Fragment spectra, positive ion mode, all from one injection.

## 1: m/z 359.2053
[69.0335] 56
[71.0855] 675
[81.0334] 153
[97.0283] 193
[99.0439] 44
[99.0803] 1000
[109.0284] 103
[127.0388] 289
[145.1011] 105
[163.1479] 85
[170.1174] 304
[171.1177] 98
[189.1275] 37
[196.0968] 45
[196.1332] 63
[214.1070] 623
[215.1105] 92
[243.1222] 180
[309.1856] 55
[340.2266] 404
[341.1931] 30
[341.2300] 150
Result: Fragments with one fitting formula: 170.1174 C9H16NO2+, 163.1479 C12H19+, 145.1011 C11H13+, 127.0388 C6H7O3+, 109.0284 C6H5O2+, 99.0803 C6H11O+, 97.0283 C5H5O2+, 81.0334 C5H5O+, 71.0855 C5H11+, 69.0335 C4H5O+. tR 9.1 min.

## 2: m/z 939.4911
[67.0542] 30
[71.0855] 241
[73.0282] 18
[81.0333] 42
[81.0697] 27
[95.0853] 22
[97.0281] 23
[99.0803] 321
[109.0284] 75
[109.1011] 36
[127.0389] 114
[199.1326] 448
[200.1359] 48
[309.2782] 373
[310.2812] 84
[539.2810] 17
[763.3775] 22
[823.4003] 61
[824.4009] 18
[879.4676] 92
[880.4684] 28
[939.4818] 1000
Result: Fragments with one fitting formula: 127.0389 C6H7O3+, 109.1011 C8H13+, 109.0284 C6H5O2+, 99.0803 C6H11O+, 97.0281 C5H5O2+, 81.0697 C6H9+, 81.0333 C5H5O+, 71.0855 C5H11+, 67.0542 C5H7+. tR 9.3 min.

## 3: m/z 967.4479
[71.0855] 170 [C5H11+]
[81.0335] 40
[85.0280] 28
[95.0851] 22
[97.0283] 36
[99.0803] 217 [C6H11O+]
[109.0283] 229 [C6H5O2+]
[127.0388] 103 [C6H7O3+]
[169.0494] 39
[259.1677] 26
[711.2809] 23
[767.3437] 81 [C36H56NaO16+]
[823.4068] 101
[827.3651] 304 [C38H60NaO18+]
[828.3689] 70
[851.3664] 34
[883.4268] 1000 [C42H68NaO18+ loss of C4H4O2]
[884.4291] 222
[907.4333] 24
[967.4471] 252 [precursor]
Result: Best ion formula, uncertain: C46H72NaO20+. Confidence 0.51. tR 9.2 min.

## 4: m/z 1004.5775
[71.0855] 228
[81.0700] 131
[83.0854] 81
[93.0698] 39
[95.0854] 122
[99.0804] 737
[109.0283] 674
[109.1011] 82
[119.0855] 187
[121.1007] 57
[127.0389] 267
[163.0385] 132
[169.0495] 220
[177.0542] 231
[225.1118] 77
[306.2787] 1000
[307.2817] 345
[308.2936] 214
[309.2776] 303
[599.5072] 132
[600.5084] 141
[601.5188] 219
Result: Fragments with one fitting formula: 169.0495 C8H9O4+, 127.0389 C6H7O3+, 121.1007 C9H13+, 119.0855 C9H11+, 109.1011 C8H13+, 109.0283 C6H5O2+, 99.0804 C6H11O+, 95.0854 C7H11+, 83.0854 C6H11+, 81.0700 C6H9+, 71.0855 C5H11+. tR 9.5 min.

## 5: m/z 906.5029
[71.0491] 135 [C4H7O+]
[71.0855] 451 [C5H11+]
[81.0334] 85 [C5H5O+]
[81.0698] 23
[97.0284] 61 [C5H5O2+]
[99.0803] 970 [C6H11O+]
[100.0836] 31
[104.1069] 35
[109.0283] 1000 [C6H5O2+]
[110.0316] 28
[127.0388] 445 [C6H7O3+]
[139.0389] 54 [C7H7O3+]
[169.0493] 285 [C8H9O4+]
[197.0805] 34
[225.1114] 47 [C12H17O4+]
[267.1223] 31
[285.1329] 167 [C14H21O6+]
[305.9799] 70
[341.1951] 22
[471.2575] 25
Result: Best ion formula, uncertain: C44H76NO18+. Confidence 0.69. tR 9.1 min.

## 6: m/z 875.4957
[67.0543] 82 [C5H7+]
[69.0701] 85 [C5H9+]
[71.0855] 609 [C5H11+]
[81.0698] 122 [C6H9+]
[83.0855] 28
[93.0697] 61 [C7H9+]
[95.0854] 105 [C7H11+]
[99.0804] 1000 [C6H11O+]
[105.0698] 28
[107.0852] 29
[109.0283] 98 [C6H5O2+]
[109.1011] 47 [C8H13+]
[119.0854] 54 [C9H11+]
[121.1011] 47 [C9H13+]
[127.0388] 229 [C6H7O3+]
[135.1166] 45 [C10H15+]
[184.0730] 52
[225.1120] 28
[275.0902] 132 [C15H15O5+]
[285.1332] 97 [C14H21O6+]
[341.1956] 183 [C18H29O6+]
[595.4681] 51
Result: Best ion formula, uncertain: C44H75O17+. This ion alone may not settle the call. Confidence 0.67. tR 9.1 min.

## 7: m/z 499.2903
[57.0702] 20
[71.0855] 440 [C5H11+]
[81.0334] 68 [C5H5O+]
[97.0287] 40
[99.0803] 491 [C6H11O+]
[109.0283] 1000 [C6H5O2+]
[110.0319] 23
[127.0388] 643 [C6H7O3+]
[139.0390] 28
[169.0492] 258 [C8H9O4+]
[225.1120] 23
[291.1156] 23
[347.1769] 50
Result: Best ion formula, uncertain: C26H43O9+. Confidence 0.81. tR 9.4 min.
Candidates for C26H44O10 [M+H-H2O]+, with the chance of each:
CCC(C)CC(=O)OC1C(O)OC(COC(C)=O)C(OC(=O)CC(C)CC)C1OC(=O)CC(C)CC: 0.20
CCCCCC(=O)OC1C(O)OC(COC(C)=O)C(OC(=O)CCCCC)C1OC(=O)CCCCC: 0.10
none of these: 0.70

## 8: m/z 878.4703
[67.0543] 129 [C5H7+]
[69.0699] 49 [C5H9+]
[71.0855] 430 [C5H11+]
[79.0542] 43 [C6H7+]
[81.0335] 74 [C5H5O+]
[81.0698] 173 [C6H9+]
[93.0697] 81 [C7H9+]
[95.0854] 139 [C7H11+]
[97.0283] 64 [C5H5O2+]
[99.0803] 896 [C6H11O+]
[107.0855] 54 [C8H11+]
[109.0283] 1000 [C6H5O2+]
[109.1011] 72 [C8H13+]
[121.1010] 60 [C9H13+]
[127.0388] 373 [C6H7O3+]
[135.1167] 48 [C10H15+]
[139.0386] 63 [C7H7O3+]
[169.0493] 299 [C8H9O4+]
[285.1328] 170 [C14H21O6+]
[597.4871] 110 [C39H65O4+]
[598.4905] 43
[599.5029] 59
Result: Best ion formula, uncertain: C42H72NO18+. Confidence 0.56. tR 9.0 min.

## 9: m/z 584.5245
[56.0498] 278 [C3H6N+]
[57.0700] 504 [C4H9+]
[69.0700] 294 [C5H9+]
[71.0854] 377 [C5H11+]
[81.0697] 502 [C6H9+]
[93.0698] 412 [C7H9+]
[95.0856] 403 [C7H11+]
[105.0700] 269 [C8H9+]
[108.0808] 461 [C7H10N+]
[109.1012] 266 [C8H13+]
[133.1011] 277 [C10H13+]
[156.0654] 337 [C7H10NO3+]
[184.0602] 288
[259.2413] 406 [C19H31+]
[272.2590] 540 [C16H34NO2+]
[276.2685] 1000 [C19H34N+]
[277.2502] 540
[282.2796] 375 [C18H36NO+]
[294.2794] 643 [C19H36NO+]
[370.2585] 300
[548.5059] 565
[566.5125] 368 [C35H68NO4+ loss of H2O]
Result: Tentatively the lipid Cer 35:1;O4 (C35H69NO5, [M+H]+). Confidence 0.51. tR 9.5 min.

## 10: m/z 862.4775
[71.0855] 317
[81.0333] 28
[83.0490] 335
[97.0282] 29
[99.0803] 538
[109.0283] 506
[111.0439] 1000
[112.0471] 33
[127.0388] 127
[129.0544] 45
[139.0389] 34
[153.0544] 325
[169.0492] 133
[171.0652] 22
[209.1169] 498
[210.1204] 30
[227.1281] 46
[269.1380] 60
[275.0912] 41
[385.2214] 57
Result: Fragments with one fitting formula: 153.0544 C8H9O3+, 127.0388 C6H7O3+, 111.0439 C6H7O2+, 109.0283 C6H5O2+, 99.0803 C6H11O+, 83.0490 C5H7O+, 71.0855 C5H11+. tR 9.1 min.

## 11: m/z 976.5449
[71.0855] 464 [C5H11+]
[74.0963] 77
[81.0336] 83 [C5H5O+]
[81.0698] 82 [C6H9+]
[85.0283] 408 [C4H5O2+]
[95.0855] 102 [C7H11+]
[97.0285] 29
[99.0804] 1000 [C6H11O+]
[109.0283] 684 [C6H5O2+]
[109.1014] 50 [C8H13+]
[127.0389] 502 [C6H7O3+]
[139.0389] 27
[163.0387] 196 [C9H7O3+]
[164.0421] 65
[169.0492] 210 [C8H9O4+]
[211.0597] 116 [C10H11O5+]
[225.1121] 48 [C12H17O4+]
[285.1326] 115 [C14H21O6+]
[304.2634] 70 [C20H34NO+]
[306.2791] 114 [C20H36NO+]
[341.1946] 57 [C18H29O6+]
[617.5104] 61
Result: Ion C48H82NO19+, likely [M+NH4]+ of C48H78O19; structure open. Confidence 0.77. tR 9.3 min.

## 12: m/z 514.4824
[57.0701] 64 [C4H9+]
[69.0698] 33
[70.0651] 68 [C4H8N+]
[71.0857] 41 [C5H11+]
[88.0756] 788 [C4H10NO+]
[99.0804] 63 [C6H11O+]
[106.0862] 209 [C4H12NO2+]
[109.0282] 46 [C6H5O2+]
[291.0768] 38
[311.2939] 315 [C20H39O2+]
[312.2971] 33
[347.1393] 67
[372.3465] 1000 [C22H46NO3+]
[373.3492] 110
[403.2017] 116
[459.2645] 52
[474.2574] 29
[514.4819] 109 [precursor]
Result: Best ion formula, uncertain: C31H64NO4+. This ion alone may not settle the call. Confidence 0.82. tR 9.0 min.

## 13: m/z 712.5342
[67.0543] 118 [C5H7+]
[69.0699] 201 [C5H9+]
[79.0541] 105 [C6H7+]
[81.0698] 189 [C6H9+]
[83.0854] 151 [C6H11+]
[95.0854] 173 [C7H11+]
[97.1010] 118 [C7H13+]
[109.1011] 139 [C8H13+]
[119.0857] 140 [C9H11+]
[133.1010] 108 [C10H13+]
[245.2260] 162 [C18H29+]
[252.2319] 528 [C16H30NO+]
[262.2526] 1000 [C18H32N+]
[276.2681] 121 [C19H34N+]
[280.2626] 108 [C18H34NO+]
[348.2884] 123 [C22H38NO2+]
[366.3002] 102 [C22H40NO3+]
[468.4550] 152 [C33H58N+]
[484.4479] 107
[496.4510] 373
[514.4609] 372 [C34H60NO2+]
[532.4730] 163 [C34H62NO3+]
Result: Likely the lipid HexCer 34:3;O3 (C40H73NO9, [M+H]+). Confidence 0.84. tR 9.2 min.

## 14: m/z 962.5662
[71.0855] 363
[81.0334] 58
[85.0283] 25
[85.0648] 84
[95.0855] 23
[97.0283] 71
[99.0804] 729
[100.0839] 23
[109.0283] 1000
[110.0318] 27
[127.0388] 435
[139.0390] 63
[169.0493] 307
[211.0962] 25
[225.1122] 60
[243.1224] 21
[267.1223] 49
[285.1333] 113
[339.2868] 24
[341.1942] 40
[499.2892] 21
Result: Fragments with one fitting formula: 169.0493 C8H9O4+, 139.0390 C7H7O3+, 127.0388 C6H7O3+, 109.0283 C6H5O2+, 99.0804 C6H11O+, 97.0283 C5H5O2+, 85.0648 C5H9O+, 81.0334 C5H5O+, 71.0855 C5H11+. tR 9.4 min.

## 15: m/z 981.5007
[71.0855] 207 [C5H11+]
[81.0335] 50 [C5H5O+]
[81.0699] 53 [C6H9+]
[95.0852] 36 [C7H11+]
[97.0284] 29 [C5H5O2+]
[99.0804] 242 [C6H11O+]
[109.0283] 201 [C6H5O2+]
[127.0388] 122 [C6H7O3+]
[169.0496] 44 [C8H9O4+]
[199.1328] 335 [C11H19O3+]
[200.1362] 42
[306.2789] 238
[307.2821] 69
[308.2942] 124
[311.2939] 387 [C20H39O2+]
[312.2971] 72
[575.4992] 36 [C35H68NaO4+]
[577.5156] 77 [C35H70NaO4+]
[578.5198] 29
[865.4109] 73
[921.4800] 108 [C46H74NaO17+ loss of C2H4O2]
[981.4981] 1000 [precursor]
Result: Best ion formula, uncertain: C48H78NaO19+. This ion alone may not settle the call. Confidence 0.68. tR 9.5 min.

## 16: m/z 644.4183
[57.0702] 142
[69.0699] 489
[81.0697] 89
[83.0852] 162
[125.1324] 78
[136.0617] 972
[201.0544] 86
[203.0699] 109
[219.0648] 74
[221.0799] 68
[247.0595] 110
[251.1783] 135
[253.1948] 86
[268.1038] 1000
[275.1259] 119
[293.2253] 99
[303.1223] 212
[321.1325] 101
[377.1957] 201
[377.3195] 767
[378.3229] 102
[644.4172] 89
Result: Fragments with one fitting formula: 136.0617 C5H6N5+, 125.1324 C9H17+, 83.0852 C6H11+, 81.0697 C6H9+, 69.0699 C5H9+, 57.0702 C4H9+. tR 9.1 min.

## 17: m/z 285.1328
[71.0855] 751 [C5H11+]
[81.0334] 126 [C5H5O+]
[99.0803] 1000 [C6H11O+]
[100.0837] 27
[109.0283] 101 [C6H5O2+]
[127.0388] 96 [C6H7O3+]
[285.1332] 219 [precursor]
Result: Best ion formula, uncertain: C14H21O6+. Confidence 0.82. tR 9.1 min.
Candidates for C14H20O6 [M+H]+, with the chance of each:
CC(=O)OC1COC2C1OC1OC3(CCCCC3)OC12: 0.13
none of these: 0.87

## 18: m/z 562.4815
[57.0701] 193 [C4H9+]
[60.0447] 236 [C2H6NO+]
[67.0542] 329 [C5H7+]
[69.0699] 281 [C5H9+]
[81.0698] 1000 [C6H9+]
[93.0701] 244 [C7H9+]
[95.0854] 750 [C7H11+]
[97.1013] 187 [C7H13+]
[105.0696] 295 [C8H9+]
[109.1011] 303 [C8H13+]
[119.0855] 277 [C9H11+]
[123.1167] 193 [C9H15+]
[131.0851] 219 [C10H11+]
[133.1010] 212 [C10H13+]
[145.1011] 238 [C11H13+]
[159.1169] 237 [C12H15+]
[252.2319] 846 [C16H30NO+]
[257.2261] 635 [C19H29+]
[274.2529] 437 [C19H32N+]
[275.2356] 300 [C19H31O+]
[526.4609] 523 [C35H60NO2+ loss of 2 H2O]
[544.4720] 240 [C35H62NO3+ loss of H2O]
Result: Tentatively the lipid Cer 35:4;O3 (C35H63NO4, [M+H]+). Confidence 0.78. tR 9.2 min.

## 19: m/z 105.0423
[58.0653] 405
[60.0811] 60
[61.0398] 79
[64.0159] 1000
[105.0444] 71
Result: Unassigned. tR 9.4 min.

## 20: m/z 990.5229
[71.0492] 47 [C4H7O+]
[71.0855] 168 [C5H11+]
[74.0964] 51
[81.0335] 60 [C5H5O+]
[81.0699] 23
[85.0283] 952 [C4H5O2+]
[95.0857] 37
[97.0284] 56 [C5H5O2+]
[99.0803] 421 [C6H11O+]
[109.0283] 1000 [C6H5O2+]
[109.1008] 21
[110.0314] 21
[127.0388] 413 [C6H7O3+]
[139.0384] 85 [C7H7O3+]
[169.0493] 324 [C8H9O4+]
[211.0596] 203 [C10H11O5+]
[285.1339] 21
[309.1333] 22
[906.5012] 238 [C44H76NO18+ loss of C4H4O2]
[907.5034] 61
Result: Best ion formula, uncertain: C48H80NO20+. Confidence 0.62. tR 9.2 min.

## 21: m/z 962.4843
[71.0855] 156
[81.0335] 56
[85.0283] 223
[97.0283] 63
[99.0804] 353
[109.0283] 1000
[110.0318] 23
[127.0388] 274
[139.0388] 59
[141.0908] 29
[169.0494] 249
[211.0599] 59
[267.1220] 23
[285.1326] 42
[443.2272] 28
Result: Fragments with one fitting formula: 169.0494 C8H9O4+, 139.0388 C7H7O3+, 127.0388 C6H7O3+, 109.0283 C6H5O2+, 99.0804 C6H11O+, 97.0283 C5H5O2+, 85.0283 C4H5O2+, 81.0335 C5H5O+, 71.0855 C5H11+. tR 9.1 min.

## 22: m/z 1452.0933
[105.0697] 76 [C8H9+]
[109.1009] 68 [C8H13+]
[119.0854] 58 [C9H11+]
[133.1008] 89 [C10H13+]
[147.1166] 81 [C11H15+]
[235.2054] 51 [C16H27O+]
[252.2318] 435 [C16H30NO+]
[259.2414] 176 [C19H31+]
[276.2680] 1000 [C19H34N+]
[294.2781] 128 [C19H36NO+]
[348.2892] 135 [C22H38NO2+]
[366.2990] 116 [C22H40NO3+]
[482.4712] 194 [C34H60N+]
[498.4652] 132 [C34H60NO+]
[510.4658] 517 [C35H60NO+]
[528.4764] 629
[529.4846] 50
[530.4921] 97
[546.4872] 565
[547.4903] 63
[708.5383] 767
[709.5440] 87
Result: Best ion formula, uncertain: C82H151N2O18+. This ion alone may not settle the call. Confidence 0.50. tR 9.5 min.

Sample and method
MS platform: Q Exactive
Study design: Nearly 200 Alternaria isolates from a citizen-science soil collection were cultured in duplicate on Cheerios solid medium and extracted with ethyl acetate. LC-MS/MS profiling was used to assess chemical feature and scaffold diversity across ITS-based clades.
Run type: blank
Method: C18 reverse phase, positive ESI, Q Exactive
Project: Chemical and Genetic Fungal Diversity
Keywords: LCMS, ALTERNARIA
